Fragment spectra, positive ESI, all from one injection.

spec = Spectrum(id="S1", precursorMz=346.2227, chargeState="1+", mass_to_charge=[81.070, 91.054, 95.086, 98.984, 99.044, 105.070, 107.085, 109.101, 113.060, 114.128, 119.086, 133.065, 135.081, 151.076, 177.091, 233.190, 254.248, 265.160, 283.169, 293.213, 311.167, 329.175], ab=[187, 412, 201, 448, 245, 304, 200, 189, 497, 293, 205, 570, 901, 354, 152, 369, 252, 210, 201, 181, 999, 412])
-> Ion formula C17H32NO6+; adduct and structure open. This scan alone may not settle the call. RT = 9.5 min.
Assigned peaks: 81.070 = C6H9+ | 91.054 = C7H7+ | 95.086 = C7H11+ | 99.044 = C5H7O2+ | 105.070 = C8H9+ | 107.085 = C8H11+ | 109.101 = C8H13+ | 113.060 = C6H9O2+ | 119.086 = C9H11+ | 133.065 = C9H9O+ | 135.081 = C9H11O+ | 151.076 = C9H11O2+ | 177.091 = C11H13O2+ | 233.190 = C16H25O+

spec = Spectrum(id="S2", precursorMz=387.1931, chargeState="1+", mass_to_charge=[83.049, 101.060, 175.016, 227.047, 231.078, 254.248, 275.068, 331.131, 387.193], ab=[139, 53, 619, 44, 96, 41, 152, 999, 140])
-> Best ion formula, uncertain: C21H27N2O5+. RT = 9.7 min

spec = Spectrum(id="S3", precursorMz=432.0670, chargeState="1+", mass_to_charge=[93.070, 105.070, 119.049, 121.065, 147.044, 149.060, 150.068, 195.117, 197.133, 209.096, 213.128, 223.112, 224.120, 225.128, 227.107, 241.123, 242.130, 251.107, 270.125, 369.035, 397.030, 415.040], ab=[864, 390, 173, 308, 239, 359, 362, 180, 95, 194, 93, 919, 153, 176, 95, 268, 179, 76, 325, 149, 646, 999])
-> Best ion formula, uncertain: C18H19BrN5O3+. RT = 9.5 min.
Assigned peaks: 93.070 = C7H9+ | 105.070 = C8H9+ | 119.049 = C8H7O+ | 121.065 = C8H9O+ | 147.044 = C9H7O2+ | 149.060 = C9H9O2+ | 150.068 = C9H10O2+• | 195.117 = C15H15+ | 197.133 = C15H17+ | 209.096 = C15H13O+ | 213.128 = C15H17O+ | 227.107 = C15H15O2+ | 369.035 = C17H14BrN4O+ loss of CH5NO2 | 397.030 = C18H14BrN4O2+ loss of H2O + NH3 | 415.040 = C18H16BrN4O3+ loss of NH3

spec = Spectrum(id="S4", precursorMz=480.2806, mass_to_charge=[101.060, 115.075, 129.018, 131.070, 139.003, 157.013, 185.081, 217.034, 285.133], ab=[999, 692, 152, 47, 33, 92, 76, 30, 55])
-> Ion C22H42NO10+, likely [M+NH4]+ of C22H38O10; structure open. This scan alone may not settle the call. RT = 9.3 min.
Assigned peaks: 101.060 = C5H9O2+ | 115.075 = C6H11O2+ | 129.018 = C5H5O4+ | 131.070 = C6H11O3+ | 157.013 = C6H5O5+ | 185.081 = C9H13O4+

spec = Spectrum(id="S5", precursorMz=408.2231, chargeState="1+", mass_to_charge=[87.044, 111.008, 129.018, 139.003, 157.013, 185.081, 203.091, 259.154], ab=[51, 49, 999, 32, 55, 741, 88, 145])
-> Tentatively CCCCOC(=O)CC(O)(CC(=O)OCC(=O)OCC)C(=O)OCCCC or a related isomer (C18H30O9, [M+NH4]+). RT = 9.4 min.
Ranked candidates for C18H30O9 [M+NH4]+: CCCCOC(=O)CC(O)(CC(=O)OCC(=O)OCC)C(=O)OCCCC 9% | CCCCOC(=O)CC(O)(CC(=O)OCCCC)C(=O)OCC(=O)OCC 7% | CCCCOC(=O)CC(O)(CC(=O)OCCCC(=O)O)C(=O)OCCCC (in silico) 6% | CCCCOC(=O)CC(CC(=O)OCCCC)(OC(=O)OCC)C(=O)OC 4% | something else 74%
Assigned peaks: 87.044 = C4H7O2+ | 111.008 = C5H3O3+ | 129.018 = C5H5O4+ | 157.013 = C6H5O5+ | 185.081 = C9H13O4+ | 203.091 = C9H15O5+ | 259.154 = C13H23O5+

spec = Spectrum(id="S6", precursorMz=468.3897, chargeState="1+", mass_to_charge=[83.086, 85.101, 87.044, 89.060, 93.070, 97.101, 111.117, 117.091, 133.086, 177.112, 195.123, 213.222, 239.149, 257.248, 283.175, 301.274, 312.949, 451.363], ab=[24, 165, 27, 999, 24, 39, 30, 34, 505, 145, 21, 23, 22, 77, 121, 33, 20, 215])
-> Ion C24H54NO7+, likely [M+NH4]+ of C24H50O7; structure open. Likely class: Organooxygen compounds. RT = 9.4 min.
Ranked candidates for C24H50O7 [M+NH4]+: Hexaethylene glycol monododecyl ether, CCCCCCCCCCCCOCCOCCOCCOCCOCCOCCO 38% | CCCCCCCCCCC(C)OCCOCCOCCOCCOCCOCCO (in silico) 5% | something else 57%
Assigned peaks: 85.101 = C6H13+ | 257.248 = C16H33O2+ | 283.175 = C12H27O7+ | 451.363 = C24H51O7+ loss of NH3

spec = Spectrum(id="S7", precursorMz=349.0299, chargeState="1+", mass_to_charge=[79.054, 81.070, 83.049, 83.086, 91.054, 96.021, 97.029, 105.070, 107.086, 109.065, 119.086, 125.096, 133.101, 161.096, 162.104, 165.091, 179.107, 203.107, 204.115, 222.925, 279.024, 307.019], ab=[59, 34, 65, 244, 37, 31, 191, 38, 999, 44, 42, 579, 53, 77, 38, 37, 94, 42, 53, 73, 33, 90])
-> Low-mass fragments fit 133.101 C10H13+, 125.096 C8H13O+, 107.086 C8H11+, 97.029 C5H5O2+, 83.086 C6H11+, 83.049 C5H7O+, 79.054 C6H7+. Candidate ion formulas, none certain: C14H14BrN4O2+, score 0.38. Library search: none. RT = 9.6 min

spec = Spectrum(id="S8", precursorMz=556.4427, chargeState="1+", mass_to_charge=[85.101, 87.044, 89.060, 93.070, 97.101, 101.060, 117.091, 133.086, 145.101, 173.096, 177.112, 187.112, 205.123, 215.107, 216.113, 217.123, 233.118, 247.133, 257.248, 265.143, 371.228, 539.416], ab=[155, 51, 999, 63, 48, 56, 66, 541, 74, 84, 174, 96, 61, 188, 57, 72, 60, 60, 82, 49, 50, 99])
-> Tentatively Octaethylene glycol monododecyl ether, CCCCCCCCCCCCOCCOCCOCCOCCOCCOCCOCCOCCO or a related isomer (C28H58O9, [M+NH4]+). RT = 9.6 min.
Ranked candidates for C28H58O9 [M+NH4]+: Octaethylene glycol monododecyl ether, CCCCCCCCCCCCOCCOCCOCCOCCOCCOCCOCCOCCO 67% | something else 33%
Assigned peaks: 85.101 = C6H13+ | 87.044 = C4H7O2+ | 89.060 = C4H9O2+ | 93.070 = C7H9+ | 97.101 = C7H13+ | 101.060 = C5H9O2+ | 117.091 = C6H13O2+ | 133.086 = C6H13O3+ | 145.101 = C11H13+ | 173.096 = C12H13O+ | 177.112 = C8H17O4+ | 187.112 = C13H15O+ | 205.123 = C13H17O2+ | 215.107 = C14H15O2+ | 217.123 = C14H17O2+ | 233.118 = C14H17O3+ | 247.133 = C15H19O3+ | 257.248 = C16H33O2+ | 265.143 = C15H21O4+ | 371.228 = C16H35O9+ | 539.416 = C28H59O9+ loss of NH3

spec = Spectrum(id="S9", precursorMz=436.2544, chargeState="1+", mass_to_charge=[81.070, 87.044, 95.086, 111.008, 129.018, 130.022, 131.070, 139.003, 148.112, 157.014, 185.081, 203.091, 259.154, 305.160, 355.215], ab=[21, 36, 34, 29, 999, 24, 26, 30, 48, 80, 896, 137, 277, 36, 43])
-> Tentatively CCCCOC(=O)COC(=O)CC(O)(CC(=O)OCCCC)C(=O)OCCCC or a related isomer (C20H34O9, [M+NH4]+). RT = 9.3 min.
Ranked candidates for C20H34O9 [M+NH4]+: CCCCOC(=O)COC(=O)CC(O)(CC(=O)OCCCC)C(=O)OCCCC 14% | CCCCOC(=O)COC(=O)C(O)(CC(=O)OCCCC)CC(=O)OCCCC 6% | something else 80%
Assigned peaks: 129.018 = C5H5O4+ | 157.014 = C6H5O5+ | 185.081 = C9H13O4+ | 203.091 = C9H15O5+ | 259.154 = C13H23O5+

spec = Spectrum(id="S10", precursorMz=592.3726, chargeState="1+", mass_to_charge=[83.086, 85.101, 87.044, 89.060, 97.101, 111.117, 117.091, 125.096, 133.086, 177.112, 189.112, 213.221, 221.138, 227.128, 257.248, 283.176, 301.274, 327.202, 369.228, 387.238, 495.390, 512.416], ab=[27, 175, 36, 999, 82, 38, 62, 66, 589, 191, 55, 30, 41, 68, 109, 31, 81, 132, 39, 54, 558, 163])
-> Tentatively CCCCCCCCCCCCOCCOCCOCCOCCOCCOCCOCCOS(=O)(=O)O or a related isomer (C26H54O11S, [M+NH4]+). Likely class: Organic sulfuric acids and derivatives. RT = 9.6 min.
Ranked candidates for C26H54O11S [M+NH4]+: CCCCCCCCCCCCOCCOCCOCCOCCOCCOCCOCCOS(=O)(=O)O 57% | something else 43%
Assigned peaks: 85.101 = C6H13+ | 89.060 = C4H9O2+ | 97.101 = C7H13+ | 117.091 = C6H13O2+ | 125.096 = C8H13O+ | 133.086 = C6H13O3+ | 177.112 = C8H17O4+ | 189.112 = C9H17O4+ | 221.138 = C10H21O5+ | 227.128 = C12H19O4+ | 257.248 = C16H33O2+ | 301.274 = C18H37O3+ | 327.202 = C14H31O8+ | 495.390 = C26H55O8+ loss of H3NO3S

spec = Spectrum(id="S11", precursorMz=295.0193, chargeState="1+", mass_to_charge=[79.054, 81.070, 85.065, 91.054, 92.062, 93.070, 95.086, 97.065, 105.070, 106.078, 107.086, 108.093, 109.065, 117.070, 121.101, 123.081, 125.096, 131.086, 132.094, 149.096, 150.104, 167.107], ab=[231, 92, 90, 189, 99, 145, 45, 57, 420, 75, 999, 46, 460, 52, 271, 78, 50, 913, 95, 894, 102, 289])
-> Low-mass fragments fit 93.070 C7H9+, 91.054 C7H7+, 85.065 C5H9O+, 81.070 C6H9+, 79.054 C6H7+. No confident formula. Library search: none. RT = 9.2 min

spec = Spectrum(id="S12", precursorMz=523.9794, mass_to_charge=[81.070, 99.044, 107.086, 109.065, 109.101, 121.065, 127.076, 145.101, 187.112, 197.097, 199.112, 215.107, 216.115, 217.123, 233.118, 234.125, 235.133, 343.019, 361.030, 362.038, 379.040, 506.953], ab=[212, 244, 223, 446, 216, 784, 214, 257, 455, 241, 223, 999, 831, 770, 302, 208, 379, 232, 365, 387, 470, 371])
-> Precursor loses NH3 to 506.953. Candidate ion formulas, none certain: C16H19BrN3O8S2+, score 0.69. Assuming C16H19BrN3O8S2+: fragment formulas: 506.953 C16H16BrN2O8S2+, 362.038 C13H16NO7S2+, 343.019 C14H16BrO5+, 235.133 C14H19O3+, 233.118 C14H17O3+, 217.123 C14H17O2+, 215.107 C14H15O2+, 199.112 C14H15O+, 197.097 C14H13O+, 187.112 C13H15O+, 145.101 C11H13+, 127.076 C7H11O2+, 121.065 C8H9O+, 109.101 C8H13+, 109.065 C7H9O+, 107.086 C8H11+, 99.044 C5H7O2+, 81.070 C6H9+. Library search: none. RT = 9.6 min

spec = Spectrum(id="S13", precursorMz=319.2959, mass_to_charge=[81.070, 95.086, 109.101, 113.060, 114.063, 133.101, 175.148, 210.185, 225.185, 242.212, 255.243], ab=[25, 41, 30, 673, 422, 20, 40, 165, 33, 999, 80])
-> Best ion formula, uncertain: C17H39N2O3+. Another ion of the same compound would help confirm this. RT = 9.4 min.
Assigned peaks: 95.086 = C7H11+ | 113.060 = C6H9O2+ | 242.212 = C14H28NO2+ loss of C3H11NO | 255.243 = C15H31N2O+ loss of C2H8O2

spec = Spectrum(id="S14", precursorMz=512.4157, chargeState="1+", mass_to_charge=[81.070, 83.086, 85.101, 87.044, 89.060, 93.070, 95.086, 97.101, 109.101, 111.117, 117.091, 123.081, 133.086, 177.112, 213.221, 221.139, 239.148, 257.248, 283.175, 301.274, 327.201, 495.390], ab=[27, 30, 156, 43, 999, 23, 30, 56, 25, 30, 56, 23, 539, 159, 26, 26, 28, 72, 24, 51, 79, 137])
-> Tentatively Dodecylheptaglycol, CCCCCCCCCCCCOCCOCCOCCOCCOCCOCCOCCO or a related isomer (C26H54O8, [M+NH4]+). RT = 9.3 min.
Ranked candidates for C26H54O8 [M+NH4]+: Dodecylheptaglycol, CCCCCCCCCCCCOCCOCCOCCOCCOCCOCCOCCO 69% | something else 31%
Assigned peaks: 85.101 = C6H13+ | 87.044 = C4H7O2+ | 89.060 = C4H9O2+ | 97.101 = C7H13+ | 117.091 = C6H13O2+ | 133.086 = C6H13O3+ | 177.112 = C8H17O4+ | 257.248 = C16H33O2+ | 327.201 = C14H31O8+ | 495.390 = C26H55O8+ loss of NH3

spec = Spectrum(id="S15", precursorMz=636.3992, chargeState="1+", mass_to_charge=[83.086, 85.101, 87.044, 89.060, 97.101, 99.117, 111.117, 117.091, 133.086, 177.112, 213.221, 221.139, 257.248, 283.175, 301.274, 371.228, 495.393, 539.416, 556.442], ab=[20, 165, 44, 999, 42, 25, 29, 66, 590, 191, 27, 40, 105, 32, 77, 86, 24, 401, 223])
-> Likely CCCCCCCCCCCCOCCOCCOCCOCCOCCOCCOCCOCCOS(=O)(=O)O or a close isomer (C28H58O12S, [M+NH4]+). Likely class: Organic sulfuric acids and derivatives. RT = 9.5 min.
Ranked candidates for C28H58O12S [M+NH4]+: CCCCCCCCCCCCOCCOCCOCCOCCOCCOCCOCCOCCOS(=O)(=O)O 72% | something else 28%
Assigned peaks: 85.101 = C6H13+ | 87.044 = C4H7O2+ | 89.060 = C4H9O2+ | 97.101 = C7H13+ | 117.091 = C6H13O2+ | 133.086 = C6H13O3+ | 177.112 = C8H17O4+ | 257.248 = C16H33O2+ | 301.274 = C18H37O3+ | 371.228 = C16H35O9+ | 539.416 = C28H59O9+ loss of H3NO3S

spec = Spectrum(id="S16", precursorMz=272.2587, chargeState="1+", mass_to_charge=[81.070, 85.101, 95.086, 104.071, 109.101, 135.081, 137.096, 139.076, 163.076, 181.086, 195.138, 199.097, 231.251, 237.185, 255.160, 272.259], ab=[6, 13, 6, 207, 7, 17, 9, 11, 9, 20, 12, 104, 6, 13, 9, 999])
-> Ion C16H34NO2+, likely [M+H]+ of C16H33NO2; structure open. RT = 9.3 min.
Assigned peaks: 85.101 = C6H13+ | 104.071 = C4H10NO2+ | 137.096 = C9H13O+ | 272.259 = C16H34NO2+ precursor

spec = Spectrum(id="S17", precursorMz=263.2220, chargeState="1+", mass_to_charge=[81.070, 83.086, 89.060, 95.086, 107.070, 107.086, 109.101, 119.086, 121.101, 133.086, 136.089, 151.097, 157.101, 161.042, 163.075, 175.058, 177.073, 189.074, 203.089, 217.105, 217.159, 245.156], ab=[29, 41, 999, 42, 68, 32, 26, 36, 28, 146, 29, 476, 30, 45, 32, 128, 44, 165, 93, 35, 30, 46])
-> Tentatively 2-[2-(2-octoxyethoxy)ethoxy]ethanol, CCCCCCCCOCCOCCOCCO or a related isomer (C14H30O4, [M+H]+). RT = 9.6 min.
Ranked candidates for C14H30O4 [M+H]+: 2-[2-(2-octoxyethoxy)ethoxy]ethanol, CCCCCCCCOCCOCCOCCO 14% | something else 86%
Assigned peaks: 83.086 = C6H11+ | 95.086 = C7H11+ | 107.070 = C4H11O3+ | 151.097 = C6H15O4+

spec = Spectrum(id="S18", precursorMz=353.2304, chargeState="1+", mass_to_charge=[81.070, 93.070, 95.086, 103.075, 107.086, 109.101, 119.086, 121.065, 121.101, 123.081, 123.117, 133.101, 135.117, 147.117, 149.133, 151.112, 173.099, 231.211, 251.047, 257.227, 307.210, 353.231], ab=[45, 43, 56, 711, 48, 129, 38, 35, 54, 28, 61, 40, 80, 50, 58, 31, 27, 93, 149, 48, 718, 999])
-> Best ion formula, uncertain: C18H34NaO5+. This scan alone may not settle the call. RT = 9.2 min.
Assigned peaks: 81.070 = C6H9+ | 93.070 = C7H9+ | 95.086 = C7H11+ | 103.075 = C5H11O2+ | 107.086 = C8H11+ | 109.101 = C8H13+ | 119.086 = C9H11+ | 121.065 = C8H9O+ | 121.101 = C9H13+ | 123.117 = C9H15+ | 133.101 = C10H13+ | 135.117 = C10H15+ | 147.117 = C11H15+ | 149.133 = C11H17+ | 151.112 = C10H15O+ | 231.211 = C17H27+ | 353.231 = C18H34NaO5+ precursor

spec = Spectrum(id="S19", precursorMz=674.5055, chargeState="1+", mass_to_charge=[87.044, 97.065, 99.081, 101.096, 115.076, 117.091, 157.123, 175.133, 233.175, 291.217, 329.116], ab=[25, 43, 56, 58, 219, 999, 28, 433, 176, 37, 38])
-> Likely PPG (11), CC(O)COC(C)COC(C)COC(C)COC(C)COC(C)COC(C)COC(C)COC(C)COC(C)COC(C)CO (C33H68O12, [M+NH4]+). Likely class: Organooxygen compounds. RT = 9.7 min.
Ranked candidates for C33H68O12 [M+NH4]+: PPG (11), CC(O)COC(C)COC(C)COC(C)COC(C)COC(C)COC(C)COC(C)COC(C)COC(C)COC(C)CO 71% | something else 29%
Assigned peaks: 97.065 = C6H9O+ | 99.081 = C6H11O+ | 101.096 = C6H13O+ | 115.076 = C6H11O2+ | 117.091 = C6H13O2+ | 175.133 = C9H19O3+ | 233.175 = C12H25O4+

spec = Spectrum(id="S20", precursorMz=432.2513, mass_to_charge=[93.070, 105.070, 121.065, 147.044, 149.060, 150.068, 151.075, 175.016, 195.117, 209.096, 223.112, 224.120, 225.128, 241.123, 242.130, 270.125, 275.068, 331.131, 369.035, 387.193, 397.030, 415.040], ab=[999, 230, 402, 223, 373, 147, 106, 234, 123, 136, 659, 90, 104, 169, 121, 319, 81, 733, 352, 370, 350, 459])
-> Precursor loses C2H7N to 387.193. Low-mass fragments fit 121.065 C8H9O+, 105.070 C8H9+, 93.070 C7H9+. Candidate ion formulas, none certain: C21H39NO6P+, score 0.17. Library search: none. RT = 9.6 min

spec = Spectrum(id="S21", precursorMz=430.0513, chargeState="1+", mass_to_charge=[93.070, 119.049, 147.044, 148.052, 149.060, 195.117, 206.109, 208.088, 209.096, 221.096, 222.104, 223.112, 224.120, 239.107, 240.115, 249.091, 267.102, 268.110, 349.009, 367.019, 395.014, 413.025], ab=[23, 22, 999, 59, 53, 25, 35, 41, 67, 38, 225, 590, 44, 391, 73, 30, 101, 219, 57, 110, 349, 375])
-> Precursor loses NH3 to 413.025, H2O + NH3 to 395.014. No confident formula. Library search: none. RT = 9.6 min

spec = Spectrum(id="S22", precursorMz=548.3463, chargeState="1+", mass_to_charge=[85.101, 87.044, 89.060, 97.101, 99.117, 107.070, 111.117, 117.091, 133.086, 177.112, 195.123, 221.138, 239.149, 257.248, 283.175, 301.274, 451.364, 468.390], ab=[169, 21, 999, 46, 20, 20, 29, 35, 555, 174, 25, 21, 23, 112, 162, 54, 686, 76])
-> Tentatively CCCCCCCCCCCCOCCOCCOCCOCCOCCOCCOS(=O)(=O)O or a related isomer (C24H50O10S, [M+NH4]+). RT = 9.5 min.
Ranked candidates for C24H50O10S [M+NH4]+: CCCCCCCCCCCCOCCOCCOCCOCCOCCOCCOS(=O)(=O)O 70% | something else 30%
Assigned peaks: 85.101 = C6H13+ | 89.060 = C4H9O2+ | 97.101 = C7H13+ | 133.086 = C6H13O3+ | 177.112 = C8H17O4+ | 257.248 = C16H33O2+ | 283.175 = C12H27O7+ | 301.274 = C18H37O3+ | 451.364 = C24H51O7+ loss of H3NO3S

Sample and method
Source given for the study: environmental samples
Instrument: Q Exactive
Preparation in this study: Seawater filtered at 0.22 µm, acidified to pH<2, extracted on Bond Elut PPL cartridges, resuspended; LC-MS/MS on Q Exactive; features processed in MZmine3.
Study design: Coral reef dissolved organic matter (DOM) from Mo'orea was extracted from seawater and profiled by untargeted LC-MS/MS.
Method: Q Exactive LC-MS/MS, PPL extract
Material: seawater DOM (PPL extract)
Setting: coral reef, Mo'orea
Dataset: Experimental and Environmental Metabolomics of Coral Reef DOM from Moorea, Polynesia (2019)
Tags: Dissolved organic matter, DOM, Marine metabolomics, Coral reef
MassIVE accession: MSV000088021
